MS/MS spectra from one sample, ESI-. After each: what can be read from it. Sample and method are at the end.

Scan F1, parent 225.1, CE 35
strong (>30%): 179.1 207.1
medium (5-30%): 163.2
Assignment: Best ion formula, uncertain: C7H13O8-. A better scan would help confirm this. Retention time: 1357 s.

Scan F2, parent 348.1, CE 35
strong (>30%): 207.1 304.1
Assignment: [M-H]- of C16H19N3O4S; a weak lead is Ampicillin, CC1(C)SC2C(NC(=O)C(N)c3ccccc3)C(=O)N2C1C(=O)O or something close to it. Confidence 0.64. Retention time: 1305 s.
Ranked candidates for C16H19N3O4S [M-H]-: Ampicillin, CC1(C)SC2C(NC(=O)C(N)c3ccccc3)C(=O)N2C1C(=O)O (49%); Penicillin T, CC1(C)SC2C(NC(=O)Cc3ccc(N)cc3)C(=O)N2C1C(=O)O (6%); not listed (45%)

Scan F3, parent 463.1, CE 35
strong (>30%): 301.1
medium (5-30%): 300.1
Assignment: Best ion formula, uncertain: C21H19O12-. A better scan would help confirm this. Confidence 0.88. Retention time: 1352 s.
Ranked candidates for C21H20O12 [M-H]-: Isoquercitroside, O=c1c(OC2OC(C(O)CO)C(O)C2O)c(-c2ccc(O)c(O)c2)oc2cc(O)cc(O)c12 (21%); Spiraeoside, O=c1c(O)c(-c2ccc(OC3OC(CO)C(O)C(O)C3O)c(O)c2)oc2cc(O)cc(O)c12 (3%); not listed (76%)

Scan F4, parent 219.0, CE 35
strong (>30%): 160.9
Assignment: Best ion formula, uncertain: C8H5Cl2O3-. A better scan would help confirm this. Retention time: 1304 s.

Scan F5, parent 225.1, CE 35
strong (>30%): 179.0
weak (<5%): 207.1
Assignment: Best ion formula, uncertain: C7H13O8-. Another ion of the same compound would help confirm this. Retention time: 1242 s.

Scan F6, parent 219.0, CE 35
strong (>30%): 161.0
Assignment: [M-H]- of C8H6Cl2O3; a weak lead is 2,4-Dichlorophenoxyacetic acid, O=C(O)COc1ccc(Cl)cc1Cl or something close to it. Likely class: Benzene and substituted derivatives. A better scan would help confirm this. Confidence 0.53. Retention time: 1358 s.
Ranked candidates for C8H6Cl2O3 [M-H]-: 2,4-Dichlorophenoxyacetic acid, O=C(O)COc1ccc(Cl)cc1Cl (43%); 3,4-dichlorophenoxyacetic acid, O=C(O)COc1ccc(Cl)c(Cl)c1 (3%); not listed (54%)

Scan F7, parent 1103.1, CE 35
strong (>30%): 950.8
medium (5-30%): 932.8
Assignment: Best ion formula, uncertain: C48H31O31-. A better scan would help confirm this. Retention time: 1227 s.

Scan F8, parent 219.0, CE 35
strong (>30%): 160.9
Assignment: Composition C8H5Cl2O3-; not identified further. A better scan would help confirm this. Retention time: 1305 s.

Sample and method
Listed for the study as a whole: Jatropha curcas, blank sample
Mass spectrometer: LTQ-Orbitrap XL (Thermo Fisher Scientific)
This injection: tissue: fruit; isolate: KDRI2022_SE15_JC0001; dev stage: stage 1 (female flower-buds); organism: Jatropha curcas
Title: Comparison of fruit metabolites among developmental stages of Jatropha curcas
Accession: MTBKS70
